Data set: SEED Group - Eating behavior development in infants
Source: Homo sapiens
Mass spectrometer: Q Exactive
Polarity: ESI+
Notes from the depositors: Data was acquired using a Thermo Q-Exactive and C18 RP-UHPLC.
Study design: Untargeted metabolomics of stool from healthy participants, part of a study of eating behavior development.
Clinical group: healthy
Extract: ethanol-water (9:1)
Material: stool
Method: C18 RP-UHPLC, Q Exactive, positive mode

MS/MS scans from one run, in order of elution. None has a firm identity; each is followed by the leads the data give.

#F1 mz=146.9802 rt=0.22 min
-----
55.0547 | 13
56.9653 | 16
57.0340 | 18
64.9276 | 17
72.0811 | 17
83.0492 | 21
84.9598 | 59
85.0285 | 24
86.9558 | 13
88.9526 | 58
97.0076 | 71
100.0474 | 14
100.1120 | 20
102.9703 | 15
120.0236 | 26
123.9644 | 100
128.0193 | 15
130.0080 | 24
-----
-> Likely inorganic or metal-containing ion. A better scan would help confirm this. Estimated probability 0.78.

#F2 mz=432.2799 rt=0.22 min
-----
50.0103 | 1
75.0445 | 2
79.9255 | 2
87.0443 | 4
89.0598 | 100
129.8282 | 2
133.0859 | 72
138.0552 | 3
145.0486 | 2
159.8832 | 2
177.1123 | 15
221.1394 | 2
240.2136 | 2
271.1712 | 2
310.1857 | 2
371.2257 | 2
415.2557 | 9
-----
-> Likely Nonaethylene glycol, OCCOCCOCCOCCOCCOCCOCCOCCOCCO (C18H38O10, [M+NH4]+). Likely class: Organooxygen compounds. Estimated probability 0.87.
Assigned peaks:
  m/z 89.0598 C4H9O2+ from *CCOCCO
  m/z 177.1123 C8H17O4+ from *CCOCCOCCOCCO
  m/z 415.2557 C18H39O10+ (loss of NH3)
Chance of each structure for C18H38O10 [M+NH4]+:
  Nonaethylene glycol, OCCOCCOCCOCCOCCOCCOCCOCCOCCO 0.87
  other 0.13

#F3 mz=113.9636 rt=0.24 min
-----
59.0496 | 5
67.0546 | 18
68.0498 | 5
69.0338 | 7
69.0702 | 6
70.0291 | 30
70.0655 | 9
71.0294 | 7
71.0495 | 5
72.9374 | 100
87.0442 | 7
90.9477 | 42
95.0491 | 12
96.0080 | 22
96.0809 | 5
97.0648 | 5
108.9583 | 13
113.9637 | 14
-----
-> Reads as iron adduct ion (FeC2H4NO+). Estimated probability 0.97.

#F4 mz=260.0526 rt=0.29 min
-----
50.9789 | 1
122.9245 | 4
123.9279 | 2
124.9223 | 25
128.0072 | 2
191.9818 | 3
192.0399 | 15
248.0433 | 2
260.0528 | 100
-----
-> Likely inorganic or metal-containing ion. Estimated probability 0.80.

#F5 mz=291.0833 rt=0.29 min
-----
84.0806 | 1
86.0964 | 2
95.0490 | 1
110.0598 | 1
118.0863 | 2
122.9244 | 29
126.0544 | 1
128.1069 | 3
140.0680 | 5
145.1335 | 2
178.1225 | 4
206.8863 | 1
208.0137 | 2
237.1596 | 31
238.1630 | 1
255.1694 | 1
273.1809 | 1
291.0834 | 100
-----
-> By mass alone: 128.1069 C7H14NO+, 118.0863 C5H12NO2+, 86.0964 C5H12N+.

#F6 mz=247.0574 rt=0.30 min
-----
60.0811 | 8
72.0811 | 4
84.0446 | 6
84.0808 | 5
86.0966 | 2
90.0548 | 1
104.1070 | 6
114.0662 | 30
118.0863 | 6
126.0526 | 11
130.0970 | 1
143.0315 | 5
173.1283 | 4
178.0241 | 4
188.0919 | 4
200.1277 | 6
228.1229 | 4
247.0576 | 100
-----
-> By mass alone: 118.0863 C5H12NO2+, 114.0662 C4H8N3O+, 86.0966 C5H12N+, 84.0808 C5H10N+, 84.0446 C4H6NO+, 72.0811 C4H10N+. Possible markers: 84.0808 (lysine or pipecolate immonium), 84.0446 (glutamate or glutamine fragment).

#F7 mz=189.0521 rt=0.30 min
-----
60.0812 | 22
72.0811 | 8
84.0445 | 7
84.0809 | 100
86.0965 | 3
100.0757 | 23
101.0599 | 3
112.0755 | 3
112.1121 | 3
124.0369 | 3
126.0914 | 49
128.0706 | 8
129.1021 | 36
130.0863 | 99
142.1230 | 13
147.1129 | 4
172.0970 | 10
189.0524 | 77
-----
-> By mass alone: 100.0757 C5H10NO+, 84.0809 C5H10N+, 84.0445 C4H6NO+, 72.0811 C4H10N+, 60.0812 C3H10N+. Possible markers: 84.0809 (lysine or pipecolate immonium).

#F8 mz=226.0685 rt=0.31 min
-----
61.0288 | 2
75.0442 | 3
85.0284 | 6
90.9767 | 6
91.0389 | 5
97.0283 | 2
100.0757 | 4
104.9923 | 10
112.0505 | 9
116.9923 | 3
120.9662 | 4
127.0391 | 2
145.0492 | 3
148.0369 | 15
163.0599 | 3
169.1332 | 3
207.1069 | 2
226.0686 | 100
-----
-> Ion formula probably C8H13NNaO5+. Estimated probability 0.59.
Assigned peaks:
  m/z 61.0288 C2H5O2+
  m/z 75.0442 C3H7O2+
  m/z 85.0284 C4H5O2+
  m/z 91.0389 C3H7O3+
  m/z 97.0283 C5H5O2+
  m/z 100.0757 C5H10NO+
  m/z 127.0391 C6H7O3+ (loss of C2H6NNaO2)
  m/z 145.0492 C6H9O4+ (loss of C2H4NNaO)
  m/z 148.0369 C6H7NNaO2+ (loss of C2H6O3)
  m/z 163.0599 C6H11O5+ (loss of C2H2NNa)
  m/z 226.0686 C8H13NNaO5+ precursor

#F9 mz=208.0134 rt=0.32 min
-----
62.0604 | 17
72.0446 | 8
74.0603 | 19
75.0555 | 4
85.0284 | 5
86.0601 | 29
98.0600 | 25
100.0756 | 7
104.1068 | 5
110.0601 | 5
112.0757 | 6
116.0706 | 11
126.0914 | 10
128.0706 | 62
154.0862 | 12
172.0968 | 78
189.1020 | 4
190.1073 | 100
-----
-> Likely inorganic or metal-containing ion. A better scan would help confirm this. Estimated probability 0.78.

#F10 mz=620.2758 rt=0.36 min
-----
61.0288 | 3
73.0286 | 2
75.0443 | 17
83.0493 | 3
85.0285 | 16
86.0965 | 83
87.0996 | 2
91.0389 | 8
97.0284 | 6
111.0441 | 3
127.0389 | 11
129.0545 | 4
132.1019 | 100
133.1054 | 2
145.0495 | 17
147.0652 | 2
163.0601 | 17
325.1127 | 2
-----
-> Ion formula probably C24H46NO17+. This ion alone may not settle the call. Estimated probability 0.84.
Assigned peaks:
  m/z 75.0443 C3H7O2+
  m/z 85.0285 C4H5O2+
  m/z 86.0965 C5H12N+
  m/z 91.0389 C3H7O3+
  m/z 97.0284 C5H5O2+
  m/z 127.0389 C6H7O3+
  m/z 132.1019 C6H14NO2+
  m/z 145.0495 C6H9O4+
  m/z 163.0601 C6H11O5+

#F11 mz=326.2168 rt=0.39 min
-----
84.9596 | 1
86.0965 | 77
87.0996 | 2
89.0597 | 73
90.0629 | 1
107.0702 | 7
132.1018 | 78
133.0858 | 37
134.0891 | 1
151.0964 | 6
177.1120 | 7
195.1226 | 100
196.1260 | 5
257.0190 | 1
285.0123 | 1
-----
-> Ion formula probably C14H32NO7+. This ion alone may not settle the call. Estimated probability 0.72.
Assigned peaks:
  m/z 86.0965 C5H12N+
  m/z 89.0597 C4H9O2+
  m/z 107.0702 C4H11O3+
  m/z 132.1018 C6H14NO2+
  m/z 151.0964 C6H15O4+
  m/z 177.1120 C8H17O4+
  m/z 195.1226 C8H19O5+

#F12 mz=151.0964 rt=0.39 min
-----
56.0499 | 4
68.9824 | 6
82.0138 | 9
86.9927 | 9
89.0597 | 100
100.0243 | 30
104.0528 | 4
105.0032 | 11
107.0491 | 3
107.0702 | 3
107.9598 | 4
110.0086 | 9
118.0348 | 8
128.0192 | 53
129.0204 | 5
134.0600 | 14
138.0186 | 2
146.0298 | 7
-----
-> Likely Triethylene glycol, OCCOCCOCCO (C6H14O4, [M+H]+).

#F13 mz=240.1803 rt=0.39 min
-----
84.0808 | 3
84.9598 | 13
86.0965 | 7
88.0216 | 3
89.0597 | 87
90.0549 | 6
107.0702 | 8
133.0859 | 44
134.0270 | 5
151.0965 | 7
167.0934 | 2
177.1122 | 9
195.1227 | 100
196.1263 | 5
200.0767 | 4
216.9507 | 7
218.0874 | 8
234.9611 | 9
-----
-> Likely 3,6,9,12-Tetraoxatetradecan-1-ol, CCOCCOCCOCCOCCO (C10H22O5, [M+NH4]+). Likely class: Organooxygen compounds. Estimated probability 0.71.
Assigned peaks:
  m/z 89.0597 C4H9O2+
  m/z 107.0702 C4H11O3+ from *OCCOCCO
  m/z 151.0965 C6H15O4+ from *OCCOCCOCCO
  m/z 177.1122 C8H17O4+ (loss of C2H9NO)
  m/z 195.1227 C8H19O5+ (loss of C2H7N)
Chance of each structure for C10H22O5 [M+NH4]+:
  3,6,9,12-Tetraoxatetradecan-1-ol, CCOCCOCCOCCOCCO 0.71
  other 0.29

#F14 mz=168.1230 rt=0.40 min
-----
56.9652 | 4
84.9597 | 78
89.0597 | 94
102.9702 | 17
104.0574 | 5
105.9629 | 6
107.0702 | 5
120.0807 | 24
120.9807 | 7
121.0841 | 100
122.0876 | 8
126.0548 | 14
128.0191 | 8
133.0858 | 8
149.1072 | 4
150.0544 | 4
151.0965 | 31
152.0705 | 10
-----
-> The ion is C6H18NO4+. Some main peaks are unassigned, so the spectrum may be mixed.

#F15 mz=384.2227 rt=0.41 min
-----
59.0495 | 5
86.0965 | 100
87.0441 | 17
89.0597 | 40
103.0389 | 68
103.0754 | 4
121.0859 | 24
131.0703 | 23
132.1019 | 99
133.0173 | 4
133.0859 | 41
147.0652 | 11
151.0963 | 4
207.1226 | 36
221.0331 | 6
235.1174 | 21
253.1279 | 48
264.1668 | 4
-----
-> Ranked ion formulas (unconfirmed): C16H34NO9+ 0.73. Assuming C16H34NO9+: main product ions: 253.1279 C10H21O7+, 235.1174 C10H19O6+, 207.1226 C9H19O5+, 151.0963 C6H15O4+, 147.0652 C6H11O4+, 131.0703 C6H11O3+, 121.0859 C5H13O3+, 103.0754 C5H11O2+, 103.0389 C4H7O3+, 89.0597 C4H9O2+, 87.0441 C4H7O2+, 59.0495 C3H7O+.

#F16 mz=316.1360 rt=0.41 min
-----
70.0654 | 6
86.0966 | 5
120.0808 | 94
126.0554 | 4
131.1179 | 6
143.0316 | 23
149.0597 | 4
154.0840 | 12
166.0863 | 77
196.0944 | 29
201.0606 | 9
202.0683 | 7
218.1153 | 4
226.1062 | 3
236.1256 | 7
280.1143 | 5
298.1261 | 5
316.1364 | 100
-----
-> C12H23NNaO7+; most likely C12H23NO7 as [M+Na]+. No structure assigned. A better scan would help confirm this. Estimated probability 0.88.
Assigned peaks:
  m/z 70.0654 C4H8N+
  m/z 86.0966 C5H12N+
  m/z 120.0808 C8H10N+
  m/z 143.0316 C4H8NaO4+
  m/z 149.0597 C9H9O2+
  m/z 154.0840 C6H13NNaO2+
  m/z 166.0863 C9H12NO2+
  m/z 196.0944 C8H15NNaO3+
  m/z 202.0683 C6H13NNaO5+
  m/z 236.1256 C11H19NNaO3+ (loss of CH4O4)
  m/z 298.1261 C12H21NNaO6+ (loss of H2O)
  m/z 316.1364 C12H23NNaO7+ precursor
Chance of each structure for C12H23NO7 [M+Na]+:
  CC(C)CC(NC(C=O)C(O)C(O)C(O)CO)C(=O)O 0.11
  CCC(C)C(NC(C=O)C(O)C(O)C(O)CO)C(=O)O (in silico) 0.08
  CC(C)CC(NC1OC(CO)C(O)C(O)C1O)C(=O)O 0.03
  other 0.78

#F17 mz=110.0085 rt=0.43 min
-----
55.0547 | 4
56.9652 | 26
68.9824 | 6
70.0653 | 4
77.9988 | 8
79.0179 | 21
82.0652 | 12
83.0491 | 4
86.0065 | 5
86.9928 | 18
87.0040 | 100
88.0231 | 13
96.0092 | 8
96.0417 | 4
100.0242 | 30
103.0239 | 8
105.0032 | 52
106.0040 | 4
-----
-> Reads as magnesium adduct ion (MgC3H4NO2+). Estimated probability 0.94.

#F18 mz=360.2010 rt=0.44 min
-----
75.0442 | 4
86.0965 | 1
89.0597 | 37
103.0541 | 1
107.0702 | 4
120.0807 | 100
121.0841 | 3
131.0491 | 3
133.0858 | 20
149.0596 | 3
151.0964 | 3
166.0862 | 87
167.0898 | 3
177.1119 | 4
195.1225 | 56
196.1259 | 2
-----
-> Ranked ion formulas (unconfirmed): C17H30NO7+ 0.90. Assuming C17H30NO7+: fragment formulas: 195.1225 C8H19O5+, 166.0862 C9H12NO2+, 89.0597 C4H9O2+.

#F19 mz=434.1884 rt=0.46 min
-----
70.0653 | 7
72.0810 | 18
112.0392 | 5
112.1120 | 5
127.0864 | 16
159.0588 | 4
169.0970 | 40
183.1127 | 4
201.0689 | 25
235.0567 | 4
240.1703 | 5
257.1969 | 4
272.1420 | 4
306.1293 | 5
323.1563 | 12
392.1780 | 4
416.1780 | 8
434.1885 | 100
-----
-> C17H32N5O4S2+; most likely C17H31N5O4S2 as [M+H]+. No structure assigned. Likely class: Carboxylic acids and derivatives. Estimated probability 0.87.
Assigned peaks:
  m/z 70.0653 C4H8N+
  m/z 72.0810 C4H10N+
  m/z 112.0392 C5H6NO2+
  m/z 112.1120 C7H14N+
  m/z 127.0864 C6H11N2O+
  m/z 159.0588 C6H11N2OS+
  m/z 169.0970 C8H13N2O2+
  m/z 183.1127 C9H15N2O2+
  m/z 240.1703 C12H22N3O2+
  m/z 257.1969 C12H25N4O2+
  m/z 272.1420 C12H22N3O2S+
  m/z 306.1293 C12H24N3O2S2+
  m/z 323.1563 C12H27N4O2S2+
  m/z 392.1780 C15H30N5O3S2+ (loss of C2H2O)
  m/z 416.1780 C17H30N5O3S2+ (loss of H2O)
  m/z 434.1885 C17H32N5O4S2+ precursor

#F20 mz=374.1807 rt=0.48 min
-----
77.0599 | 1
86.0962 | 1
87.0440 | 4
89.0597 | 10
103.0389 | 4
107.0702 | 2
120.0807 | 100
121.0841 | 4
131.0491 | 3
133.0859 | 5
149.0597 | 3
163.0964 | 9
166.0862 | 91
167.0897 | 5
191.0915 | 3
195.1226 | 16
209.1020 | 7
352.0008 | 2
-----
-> Ion formula probably C17H28NO8+. This ion alone may not settle the call. Estimated probability 0.58.
Assigned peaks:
  m/z 87.0440 C4H7O2+
  m/z 89.0597 C4H9O2+
  m/z 103.0389 C4H7O3+
  m/z 120.0807 C8H10N+
  m/z 163.0964 C7H15O4+
  m/z 166.0862 C9H12NO2+
  m/z 195.1226 C8H19O5+
  m/z 209.1020 C8H17O6+

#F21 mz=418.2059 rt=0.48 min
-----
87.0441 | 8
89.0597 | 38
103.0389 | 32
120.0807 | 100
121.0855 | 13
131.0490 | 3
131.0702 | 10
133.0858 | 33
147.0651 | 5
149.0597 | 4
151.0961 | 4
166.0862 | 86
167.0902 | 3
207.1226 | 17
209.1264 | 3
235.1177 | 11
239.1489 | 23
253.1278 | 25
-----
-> Ranked ion formulas (unconfirmed): C19H32NO9+ 0.81. Top candidate: [M+NH4]+ of C19H28O9. Assuming C19H32NO9+: main product ions: 253.1278 C10H21O7+, 239.1489 C10H23O6+, 235.1177 C10H19O6+, 207.1226 C9H19O5+, 166.0862 C9H12NO2+, 147.0651 C6H11O4+, 131.0702 C6H11O3+, 103.0389 C4H7O3+, 89.0597 C4H9O2+, 87.0441 C4H7O2+.

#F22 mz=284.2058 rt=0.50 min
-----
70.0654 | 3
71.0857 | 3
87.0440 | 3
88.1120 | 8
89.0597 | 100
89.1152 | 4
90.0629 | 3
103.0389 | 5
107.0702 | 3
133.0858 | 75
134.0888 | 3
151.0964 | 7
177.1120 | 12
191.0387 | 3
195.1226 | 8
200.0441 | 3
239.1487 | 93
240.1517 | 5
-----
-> [M+NH4]+ of C12H26O6; best candidate, uncertain: 3,6,9,12,15-Pentaoxaheptadecan-1-ol, CCOCCOCCOCCOCCOCCO. Likely class: Organooxygen compounds. Estimated probability 0.54.
Assigned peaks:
  m/z 89.0597 C4H9O2+
  m/z 103.0389 C4H7O3+
  m/z 151.0964 C6H15O4+
  m/z 195.1226 C8H19O5+ (loss of C4H11NO)
  m/z 239.1487 C10H23O6+ (loss of C2H7N)
Chance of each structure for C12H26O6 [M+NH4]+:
  3,6,9,12,15-Pentaoxaheptadecan-1-ol, CCOCCOCCOCCOCCOCCO 0.54
  other 0.46

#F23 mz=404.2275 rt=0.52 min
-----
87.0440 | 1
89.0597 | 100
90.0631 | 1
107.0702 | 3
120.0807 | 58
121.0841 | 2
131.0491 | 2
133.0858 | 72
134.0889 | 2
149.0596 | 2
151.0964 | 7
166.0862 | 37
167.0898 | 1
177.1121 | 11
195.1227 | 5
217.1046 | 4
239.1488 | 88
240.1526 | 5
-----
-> Ranked ion formulas (unconfirmed): C19H34NO8+ 0.84. Top candidate: [M+NH4]+ of C19H30O8. Assuming C19H34NO8+: main product ions: 239.1488 C10H23O6+, 195.1227 C8H19O5+, 177.1121 C8H17O4+, 166.0862 C9H12NO2+, 151.0964 C6H15O4+, 89.0597 C4H9O2+.

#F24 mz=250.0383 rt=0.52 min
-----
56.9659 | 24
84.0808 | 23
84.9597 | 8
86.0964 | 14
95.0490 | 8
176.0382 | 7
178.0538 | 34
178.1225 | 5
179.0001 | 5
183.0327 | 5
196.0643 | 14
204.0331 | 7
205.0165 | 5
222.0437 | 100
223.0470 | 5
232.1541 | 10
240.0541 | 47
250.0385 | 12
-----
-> Reads as calcium adduct ion (CaC10H12NO4+). Estimated probability 0.94.

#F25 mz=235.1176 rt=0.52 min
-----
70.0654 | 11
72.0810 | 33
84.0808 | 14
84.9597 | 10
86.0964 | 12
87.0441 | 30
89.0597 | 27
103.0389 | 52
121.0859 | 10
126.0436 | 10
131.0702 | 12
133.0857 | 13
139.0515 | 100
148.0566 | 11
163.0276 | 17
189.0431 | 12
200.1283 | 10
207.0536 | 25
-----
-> Neutral losses: C6H10O4 to 89.0597. By mass alone: 131.0702 C6H11O3+, 121.0859 C5H13O3+, 103.0389 C4H7O3+, 89.0597 C4H9O2+, 87.0441 C4H7O2+, 86.0964 C5H12N+, 84.0808 C5H10N+, 72.0810 C4H10N+, 70.0654 C4H8N+. Possible markers: 89.0597 (polyethylene glycol unit).
